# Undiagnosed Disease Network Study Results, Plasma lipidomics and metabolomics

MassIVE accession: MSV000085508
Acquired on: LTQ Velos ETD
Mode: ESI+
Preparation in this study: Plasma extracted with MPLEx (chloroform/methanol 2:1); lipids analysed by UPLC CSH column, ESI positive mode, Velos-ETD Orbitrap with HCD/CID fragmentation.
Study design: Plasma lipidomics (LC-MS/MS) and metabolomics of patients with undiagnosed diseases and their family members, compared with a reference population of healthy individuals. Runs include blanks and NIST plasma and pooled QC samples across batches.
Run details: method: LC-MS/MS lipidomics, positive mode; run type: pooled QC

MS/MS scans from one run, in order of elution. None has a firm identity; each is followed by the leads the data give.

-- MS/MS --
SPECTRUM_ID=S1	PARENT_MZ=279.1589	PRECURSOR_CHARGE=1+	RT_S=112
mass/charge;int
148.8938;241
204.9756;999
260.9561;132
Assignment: Best ion formula, uncertain: C16H23O4+. A better scan would help confirm this. Some main peaks are unassigned, so the spectrum may be mixed.

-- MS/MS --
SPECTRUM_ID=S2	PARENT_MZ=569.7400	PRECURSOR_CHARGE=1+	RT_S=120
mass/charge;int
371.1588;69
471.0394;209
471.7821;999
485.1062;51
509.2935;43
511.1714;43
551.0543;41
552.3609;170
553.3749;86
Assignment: Likely inorganic or metal-containing ion. A better scan would help confirm this.

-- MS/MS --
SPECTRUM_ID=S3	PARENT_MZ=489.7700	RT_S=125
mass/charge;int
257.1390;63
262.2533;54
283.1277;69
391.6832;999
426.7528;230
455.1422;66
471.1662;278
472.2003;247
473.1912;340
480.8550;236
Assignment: Likely inorganic or metal-containing ion. A better scan would help confirm this.

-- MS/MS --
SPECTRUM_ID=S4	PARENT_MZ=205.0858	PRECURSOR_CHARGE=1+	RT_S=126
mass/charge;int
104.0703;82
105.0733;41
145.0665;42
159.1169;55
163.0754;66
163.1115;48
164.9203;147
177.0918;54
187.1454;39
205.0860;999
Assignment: Best ion formula, uncertain: C12H13O3+. A better scan would help confirm this.

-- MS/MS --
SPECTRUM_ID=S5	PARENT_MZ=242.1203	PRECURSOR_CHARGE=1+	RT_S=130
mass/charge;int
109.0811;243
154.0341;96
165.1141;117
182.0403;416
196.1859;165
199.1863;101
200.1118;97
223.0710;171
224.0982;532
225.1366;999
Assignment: Best ion formula, uncertain: C12H20NO2S+. A better scan would help confirm this. Some main peaks are unassigned, so the spectrum may be mixed.

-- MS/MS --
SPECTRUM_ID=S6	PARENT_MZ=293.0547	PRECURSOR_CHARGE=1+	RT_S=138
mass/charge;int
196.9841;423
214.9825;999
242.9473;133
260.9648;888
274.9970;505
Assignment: Likely inorganic or metal-containing ion.

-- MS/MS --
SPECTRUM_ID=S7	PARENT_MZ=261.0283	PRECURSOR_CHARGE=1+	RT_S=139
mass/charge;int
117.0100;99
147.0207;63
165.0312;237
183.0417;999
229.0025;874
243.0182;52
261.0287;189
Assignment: Likely metal adduct ion.

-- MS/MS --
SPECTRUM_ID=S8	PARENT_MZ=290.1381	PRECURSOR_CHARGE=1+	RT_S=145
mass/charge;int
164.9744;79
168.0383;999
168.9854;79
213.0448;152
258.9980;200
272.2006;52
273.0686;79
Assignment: Best ion formula, uncertain: C16H20NO4+. Some main peaks are unassigned, so the spectrum may be mixed.
